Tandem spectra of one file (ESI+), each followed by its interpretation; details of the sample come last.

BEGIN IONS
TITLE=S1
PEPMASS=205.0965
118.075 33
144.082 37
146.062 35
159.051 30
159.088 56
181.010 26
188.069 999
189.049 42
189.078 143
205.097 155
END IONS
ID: Likely Tryptophan, NC(Cc1c[nH]c2ccccc12)C(=O)O (C11H12N2O2, [M+H]+). Class: Indoles and derivatives. Elutes at 71 s.
Ranked candidates for C11H12N2O2 [M+H]+: Tryptophan, NC(Cc1c[nH]c2ccccc12)C(=O)O (0.77); not listed (0.23)
Peak formulas, by exact mass: 188.069: C11H10NO2+ (loss of NH3); 205.097: precursor

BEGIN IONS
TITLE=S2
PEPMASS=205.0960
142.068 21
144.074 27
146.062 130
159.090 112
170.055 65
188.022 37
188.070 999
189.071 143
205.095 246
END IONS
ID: Likely Tryptophan, NC(Cc1c[nH]c2ccccc12)C(=O)O (C11H12N2O2, [M+H]+). Class: Indoles and derivatives. A better scan would help confirm this. Elutes at 74 s.
Ranked candidates for C11H12N2O2 [M+H]+: Tryptophan, NC(Cc1c[nH]c2ccccc12)C(=O)O (0.72); not listed (0.28)
Peak formulas, by exact mass: 159.090: C10H11N2+ tryptophan immonium; 188.070: C11H10NO2+ (loss of NH3); 205.095: precursor

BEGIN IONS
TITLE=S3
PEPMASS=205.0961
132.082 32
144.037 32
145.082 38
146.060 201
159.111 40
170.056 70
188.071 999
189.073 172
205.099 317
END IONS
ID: Likely Tryptophan, NC(Cc1c[nH]c2ccccc12)C(=O)O (C11H12N2O2, [M+H]+). Elutes at 76 s.
Ranked candidates for C11H12N2O2 [M+H]+: Tryptophan, NC(Cc1c[nH]c2ccccc12)C(=O)O (0.82); not listed (0.18)
Peak formulas, by exact mass: 146.060: C9H8NO+ (loss of C2H5NO); 188.071: C11H10NO2+ (loss of NH3)

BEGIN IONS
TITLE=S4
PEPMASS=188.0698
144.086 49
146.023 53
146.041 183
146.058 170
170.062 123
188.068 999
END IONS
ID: Composition C11H10NO2+; not identified further. Elutes at 76 s.

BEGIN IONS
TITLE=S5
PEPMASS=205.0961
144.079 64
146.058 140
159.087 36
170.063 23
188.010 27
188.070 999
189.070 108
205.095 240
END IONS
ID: Likely Tryptophan, NC(Cc1c[nH]c2ccccc12)C(=O)O (C11H12N2O2, [M+H]+). Class: Indoles and derivatives. Elutes at 82 s.
Ranked candidates for C11H12N2O2 [M+H]+: Tryptophan, NC(Cc1c[nH]c2ccccc12)C(=O)O (0.83); not listed (0.17)
Peak formulas, by exact mass: 144.079: C10H10N+ (loss of CH3NO2); 146.058: C9H8NO+ (loss of C2H5NO); 188.070: C11H10NO2+ (loss of NH3); 205.095: precursor

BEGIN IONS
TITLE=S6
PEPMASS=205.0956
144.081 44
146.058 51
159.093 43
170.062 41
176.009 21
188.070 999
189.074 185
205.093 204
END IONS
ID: Likely Tryptophan, NC(Cc1c[nH]c2ccccc12)C(=O)O (C11H12N2O2, [M+H]+). Class: Indoles and derivatives. Elutes at 83 s.
Ranked candidates for C11H12N2O2 [M+H]+: Tryptophan, NC(Cc1c[nH]c2ccccc12)C(=O)O (0.81); not listed (0.19)
Peak formulas, by exact mass: 144.081: C10H10N+ (loss of CH3NO2); 146.058: C9H8NO+ (loss of C2H5NO); 188.070: C11H10NO2+ (loss of NH3)

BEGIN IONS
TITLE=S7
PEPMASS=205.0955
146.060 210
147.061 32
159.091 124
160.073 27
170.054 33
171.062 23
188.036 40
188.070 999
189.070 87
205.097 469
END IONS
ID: Likely Tryptophan, NC(Cc1c[nH]c2ccccc12)C(=O)O (C11H12N2O2, [M+H]+). Class: Indoles and derivatives. Elutes at 84 s.
Ranked candidates for C11H12N2O2 [M+H]+: Tryptophan, NC(Cc1c[nH]c2ccccc12)C(=O)O (0.83); not listed (0.17)
Peak formulas, by exact mass: 146.060: C9H8NO+ (loss of C2H5NO); 159.091: C10H11N2+ tryptophan immonium; 188.070: C11H10NO2+ (loss of NH3); 205.097: precursor

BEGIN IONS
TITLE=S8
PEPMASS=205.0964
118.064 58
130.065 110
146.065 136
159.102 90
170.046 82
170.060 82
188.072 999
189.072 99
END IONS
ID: Tentatively Tryptophan, NC(Cc1c[nH]c2ccccc12)C(=O)O or a related isomer (C11H12N2O2, [M+H]+). A better scan would help confirm this. Elutes at 87 s.
Ranked candidates for C11H12N2O2 [M+H]+: Tryptophan, NC(Cc1c[nH]c2ccccc12)C(=O)O (0.41); not listed (0.59)
Peak formulas, by exact mass: 118.064: C8H8N+ (loss of C3H5NO2); 130.065: C9H8N+ (loss of C2H5NO2); 170.060: C11H8NO+ (loss of H2O + NH3); 188.072: C11H10NO2+ (loss of NH3)

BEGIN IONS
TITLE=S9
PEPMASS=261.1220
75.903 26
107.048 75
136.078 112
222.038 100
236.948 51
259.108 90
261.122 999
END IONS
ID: Best ion formula, uncertain: C14H17N2O3+. Elutes at 89 s.

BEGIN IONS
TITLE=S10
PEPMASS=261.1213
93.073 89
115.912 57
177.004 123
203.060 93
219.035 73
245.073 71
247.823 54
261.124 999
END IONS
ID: Best ion formula, uncertain: C14H17N2O3+. A better scan would help confirm this. Elutes at 90 s.

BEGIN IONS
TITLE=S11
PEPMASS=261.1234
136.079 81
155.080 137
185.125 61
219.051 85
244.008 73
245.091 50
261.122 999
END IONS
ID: Composition C14H17N2O3+; not identified further. A better scan would help confirm this. Elutes at 91 s.

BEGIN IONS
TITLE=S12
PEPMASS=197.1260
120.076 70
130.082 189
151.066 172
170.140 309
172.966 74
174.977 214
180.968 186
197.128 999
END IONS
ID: Best ion formula, uncertain: C10H17N2O2+. A better scan would help confirm this. Elutes at 102 s.

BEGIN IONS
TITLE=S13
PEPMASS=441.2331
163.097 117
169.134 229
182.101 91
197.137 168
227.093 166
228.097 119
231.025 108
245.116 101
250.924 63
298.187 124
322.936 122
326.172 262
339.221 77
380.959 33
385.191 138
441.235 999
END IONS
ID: Likely formula C20H32N4O7 ([M+H]+, ion C20H33N4O7+). A better scan would help confirm this. Elutes at 109 s.
Peak formulas, by exact mass: 169.134: C9H17N2O+; 182.101: C6H16NO5+; 228.097: C9H14N3O4+; 231.025: C7H7N2O7+; 245.116: C15H17O3+ (loss of C5H16N4O4); 298.187: C12H28NO7+ (loss of C8H5N3); 326.172: C15H24N3O5+ (loss of C5H9NO2); 385.191: C18H29N2O7+ (loss of C2H4N2); 441.235: precursor

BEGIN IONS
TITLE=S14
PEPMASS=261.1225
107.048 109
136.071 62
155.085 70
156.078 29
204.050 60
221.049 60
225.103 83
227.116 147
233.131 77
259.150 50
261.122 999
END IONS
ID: Composition C14H17N2O3+; not identified further. Elutes at 110 s.

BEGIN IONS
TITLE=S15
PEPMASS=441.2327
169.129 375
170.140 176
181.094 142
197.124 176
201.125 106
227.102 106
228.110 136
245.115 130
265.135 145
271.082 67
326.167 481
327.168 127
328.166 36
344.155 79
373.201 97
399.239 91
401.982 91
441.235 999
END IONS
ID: Likely formula C20H32N4O7 ([M+H]+, ion C20H33N4O7+). A better scan would help confirm this. Elutes at 110 s.
Peak formulas, by exact mass: 197.124: C5H17N4O4+; 227.102: C10H15N2O4+; 265.135: C17H17N2O+ (loss of C3H16N2O6); 271.082: C12H15O7+ (loss of C8H18N4); 326.167: C15H24N3O5+ (loss of C5H9NO2); 328.166: C18H22N3O3+ (loss of C2H11NO4); 441.235: precursor

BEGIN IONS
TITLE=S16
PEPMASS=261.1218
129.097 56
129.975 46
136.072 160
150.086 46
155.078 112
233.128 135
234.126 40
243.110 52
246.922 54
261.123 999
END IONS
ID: Best ion formula, uncertain: C14H17N2O3+. Elutes at 111 s.

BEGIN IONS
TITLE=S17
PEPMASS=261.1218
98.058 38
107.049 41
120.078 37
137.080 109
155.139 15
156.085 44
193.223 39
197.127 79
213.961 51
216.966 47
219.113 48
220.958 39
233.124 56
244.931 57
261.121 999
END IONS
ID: Composition C14H17N2O3+; not identified further. A better scan would help confirm this. Elutes at 113 s.

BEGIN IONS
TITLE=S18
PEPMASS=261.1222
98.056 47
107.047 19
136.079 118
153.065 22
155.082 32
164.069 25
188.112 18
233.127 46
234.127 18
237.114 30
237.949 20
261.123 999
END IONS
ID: Composition C14H17N2O3+; not identified further. A better scan would help confirm this. Elutes at 115 s.

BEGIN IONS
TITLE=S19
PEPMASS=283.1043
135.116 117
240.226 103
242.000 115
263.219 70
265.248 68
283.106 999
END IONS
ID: Composition C14H16N2NaO3+; not identified further. Another ion of the same compound would help confirm this. Elutes at 118 s.

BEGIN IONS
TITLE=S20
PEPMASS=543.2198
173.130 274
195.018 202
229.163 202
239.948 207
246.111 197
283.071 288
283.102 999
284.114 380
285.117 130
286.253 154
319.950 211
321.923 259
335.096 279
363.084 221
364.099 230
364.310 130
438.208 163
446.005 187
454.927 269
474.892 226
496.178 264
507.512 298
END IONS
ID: Composition C28H32N4NaO6+; not identified further. A better scan would help confirm this. Elutes at 122 s.
Peak formulas, by exact mass: 496.178: C27H27N3NaO5+ (loss of CH5NO)

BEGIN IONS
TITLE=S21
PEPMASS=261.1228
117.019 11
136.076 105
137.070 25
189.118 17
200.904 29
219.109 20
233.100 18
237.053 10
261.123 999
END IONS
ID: Likely formula C14H16N2O3 ([M+H]+, ion C14H17N2O3+). Elutes at 123 s.
Ranked candidates for C14H16N2O3 [M+H]+: cyclo(tyrosyl-prolyl), O=C1NC(Cc2ccc(O)cc2)C(=O)N2CCCC12 (0.35); not listed (0.65)
Peak formulas, by exact mass: 136.076: C8H10NO+ (loss of C6H7NO2); 137.070: C7H9N2O+ (loss of C7H8O2); 261.123: precursor

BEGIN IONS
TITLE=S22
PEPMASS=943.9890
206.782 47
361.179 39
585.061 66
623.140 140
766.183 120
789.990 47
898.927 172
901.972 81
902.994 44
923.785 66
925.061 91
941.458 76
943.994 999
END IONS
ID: Precursor loses C2H2O to 901.972, C2H7N to 898.927. Elutes at 131 s.

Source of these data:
Sample origin: Staphylococcus aureus
MS platform: maXis
Study design: Staphylococcus aureus isolates were obtained from patients with atopic dermatitis, from lesional and nonlesional skin sites. Extracts were analysed by LC-MS/MS to profile the metabolites of the isolates.
Material: bacterial isolate extract
Extract: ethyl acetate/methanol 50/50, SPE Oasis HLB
Clinical group: atopic dermatitis
Project: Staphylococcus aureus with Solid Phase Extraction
